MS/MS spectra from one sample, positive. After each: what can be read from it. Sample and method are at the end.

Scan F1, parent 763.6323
strong (>30%): 184.0737 [C5H15NO4P+]
medium (5-30%): 59.0631 185.0775 262.2592 341.0204 630.6194 745.6366
weak (<5%): 434.0939
-> C42H88N2O7P+; most likely C42H87N2O7P as [M+H]+. No structure assigned. RT = 8.6 min

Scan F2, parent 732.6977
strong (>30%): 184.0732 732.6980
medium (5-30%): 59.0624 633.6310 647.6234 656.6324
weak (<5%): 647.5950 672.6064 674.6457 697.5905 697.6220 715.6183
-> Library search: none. Tentative formulas, best first: C49H91NNaO+ 0.29. RT = 8.7 min

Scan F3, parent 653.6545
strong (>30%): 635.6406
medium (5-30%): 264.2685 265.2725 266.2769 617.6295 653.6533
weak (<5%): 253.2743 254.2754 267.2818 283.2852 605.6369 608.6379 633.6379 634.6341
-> Tentative composition C41H85N2O3+. This ion alone may not settle the call. RT = 9.0 min

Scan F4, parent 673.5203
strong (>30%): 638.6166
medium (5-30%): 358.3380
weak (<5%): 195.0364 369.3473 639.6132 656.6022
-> Likely inorganic or metal-containing ion. RT = 9.3 min

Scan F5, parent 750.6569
strong (>30%): 750.6593 [precursor]
medium (5-30%): 451.3767 [C28H51O4+] 453.3994 477.3931 [C30H53O4+] 479.4079 [C30H55O4+] 575.4992 732.7344
weak (<5%): 465.3951 [C29H53O4+] 547.4833 549.5001 561.5012 575.5233 [C34H71O6+] 732.6879 733.6480
-> Tentative composition C46H88NO6+. Likely class: Glycerolipids. RT = 9.4 min

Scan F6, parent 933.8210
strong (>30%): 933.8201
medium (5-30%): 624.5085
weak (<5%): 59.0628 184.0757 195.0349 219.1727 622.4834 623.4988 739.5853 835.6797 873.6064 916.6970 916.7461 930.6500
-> Tentative composition C57H109N2O7+. This ion alone may not settle the call. RT = 9.5 min

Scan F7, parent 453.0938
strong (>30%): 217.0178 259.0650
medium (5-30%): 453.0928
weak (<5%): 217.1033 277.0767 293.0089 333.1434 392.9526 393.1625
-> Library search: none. Tentative formulas, best first: C14H23N4O9P2+ 0.27. RT = 11.2 min

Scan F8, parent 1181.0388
strong (>30%): 1181.0420 [precursor]
medium (5-30%): 577.5225 601.5193 603.5332 881.7608 [C57H101O6+] 907.7750 [C59H103O6+] 1164.0200 [C75H135O8+]
weak (<5%): 569.4866 575.5017 599.5054 605.5524 831.7651 879.7481 [C57H99O6+] 883.7731 [C57H103O6+]
-> Tentative composition C75H138NO8+. RT = 11.2 min

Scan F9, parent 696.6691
strong (>30%): 397.3824 [C29H49+]
medium (5-30%): 369.3556 581.5400 696.6656 [precursor]
weak (<5%): 135.1160 147.1178 161.1323 175.1449 243.2092 257.2292 275.2719 315.3035 579.5435 679.4279
-> A weak lead: CE 20:1, C47H82O2, [M+NH4]+. A better scan would help confirm this. RT = 11.3 min

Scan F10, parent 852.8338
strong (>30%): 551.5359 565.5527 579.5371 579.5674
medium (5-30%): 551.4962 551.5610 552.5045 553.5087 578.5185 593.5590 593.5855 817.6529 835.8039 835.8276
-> Tentative composition C54H110NO5+. RT = 11.4 min

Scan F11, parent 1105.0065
strong (>30%): 831.7391 1105.0112
medium (5-30%): 551.5013 577.5176 803.7190 859.8043
weak (<5%): 549.4936 579.5457 805.7201 805.7437 910.8079 940.8522 1027.8585 1087.9836
-> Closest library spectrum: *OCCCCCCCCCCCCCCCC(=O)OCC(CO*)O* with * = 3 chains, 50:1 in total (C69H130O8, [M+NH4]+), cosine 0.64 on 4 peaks; too weak to name it. Formula: undetermined. Mass differences fit NH3 to 1087.9836. RT = 11.4 min

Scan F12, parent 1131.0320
strong (>30%): 857.7570 [C55H101O6+] 1131.0259 [precursor]
medium (5-30%): 577.5172 603.5339 829.7287 [C53H97O6+] 831.7429 [C53H99O6+] 1114.0009 [C71H133O8+]
weak (<5%): 549.4865 551.5014 575.5026 579.5347 605.5538 833.7484 859.7871
-> C71H136NO8+; most likely C71H132O8 as [M+NH4]+. No structure assigned. Likely class: Glycerolipids. RT = 11.4 min

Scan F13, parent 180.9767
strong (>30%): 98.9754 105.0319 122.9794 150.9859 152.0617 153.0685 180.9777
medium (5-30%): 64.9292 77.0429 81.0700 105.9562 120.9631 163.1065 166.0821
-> Likely inorganic or metal-containing ion. RT = 11.5 min

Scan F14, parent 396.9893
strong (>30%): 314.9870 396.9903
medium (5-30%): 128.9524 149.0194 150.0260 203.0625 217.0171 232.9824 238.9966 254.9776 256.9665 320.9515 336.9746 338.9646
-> Likely inorganic or metal-containing ion. RT = 12.0 min

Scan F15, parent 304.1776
strong (>30%): 113.0602 [C6H9O2+ (piece *CCOC(=O)C(=C)C)]
medium (5-30%): 69.0352 287.1492 [C14H23O6+] 304.1763 [precursor]
weak (<5%): 69.0713 111.1179 183.9536 199.1704 218.9397 262.9839 286.2206 287.2282
-> Likely C=C(C)C(=O)OCCOCCOCCOC(=O)C(=C)C (C14H22O6, [M+NH4]+). RT = 13.0 min.
Structure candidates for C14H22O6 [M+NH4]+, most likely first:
  C=C(C)C(=O)OCCOCCOCCOC(=O)C(=C)C 0.79
  none of these 0.21

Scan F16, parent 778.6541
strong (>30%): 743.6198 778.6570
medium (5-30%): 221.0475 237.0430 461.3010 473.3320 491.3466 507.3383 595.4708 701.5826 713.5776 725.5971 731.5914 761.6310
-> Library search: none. Formula: undetermined. Mass differences fit NH3 to 761.6310, H2O + NH3 to 743.6198. RT = 14.0 min

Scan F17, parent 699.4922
strong (>30%): 699.4935 [precursor]
medium (5-30%): 579.5334 [C35H72NaO4+] 601.5157 [C37H70NaO4+]
weak (<5%): 217.0197 309.1367 447.2508
-> Tentative composition C37H73NaO8P+. A better scan would help confirm this. RT = 14.5 min

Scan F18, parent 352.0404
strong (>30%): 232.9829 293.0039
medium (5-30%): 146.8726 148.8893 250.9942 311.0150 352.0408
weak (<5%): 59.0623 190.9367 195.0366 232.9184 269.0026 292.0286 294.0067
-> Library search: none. Tentative formulas, best first: C16H15ClNO4S+ 0.08. RT = 15.5 min

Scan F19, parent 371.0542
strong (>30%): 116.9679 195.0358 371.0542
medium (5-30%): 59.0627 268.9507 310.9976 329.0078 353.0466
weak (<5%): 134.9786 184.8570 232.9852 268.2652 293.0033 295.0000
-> Likely metal adduct ion. RT = 15.8 min

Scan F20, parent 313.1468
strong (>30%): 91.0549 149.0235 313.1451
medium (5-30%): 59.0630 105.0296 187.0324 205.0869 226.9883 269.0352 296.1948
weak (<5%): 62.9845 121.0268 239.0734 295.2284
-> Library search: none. Tentative formulas, best first: C16H25O4S+ 0.21. By mass alone: 91.0549 C7H7+. RT = 16.3 min

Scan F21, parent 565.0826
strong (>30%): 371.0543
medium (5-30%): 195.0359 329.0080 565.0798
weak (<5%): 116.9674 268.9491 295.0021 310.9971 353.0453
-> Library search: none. Tentative formulas, best first: C27H22N2O8PS+ 0.13. RT = 16.6 min

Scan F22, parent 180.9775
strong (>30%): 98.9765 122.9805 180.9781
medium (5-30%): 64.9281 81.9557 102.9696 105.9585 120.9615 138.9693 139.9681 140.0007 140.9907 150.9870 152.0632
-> Likely inorganic or metal-containing ion. RT = 16.7 min

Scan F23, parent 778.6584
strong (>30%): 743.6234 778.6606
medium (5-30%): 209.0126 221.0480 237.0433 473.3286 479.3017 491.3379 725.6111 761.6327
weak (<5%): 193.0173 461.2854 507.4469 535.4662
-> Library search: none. Formula: undetermined. Mass differences fit NH3 to 761.6327, H2O + NH3 to 743.6234. RT = 17.2 min

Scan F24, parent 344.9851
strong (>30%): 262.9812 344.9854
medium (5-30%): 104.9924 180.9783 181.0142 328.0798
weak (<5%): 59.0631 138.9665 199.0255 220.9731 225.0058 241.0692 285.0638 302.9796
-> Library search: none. Tentative formulas, best first: C11H9N2O7S2+ 0.64. The first would be C11H8N2O7S2 as [M+H]+. Assuming C11H9N2O7S2+: assigned ions: 262.9812 C7H7N2O5S2+, 180.9783 C8H5OS2+. RT = 17.7 min

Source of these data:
Organism: Homo sapiens
Sample metadata: material: fasted plasma; method: positive mode QTOF; clinical group: bipolar disorder (type I)
Dataset: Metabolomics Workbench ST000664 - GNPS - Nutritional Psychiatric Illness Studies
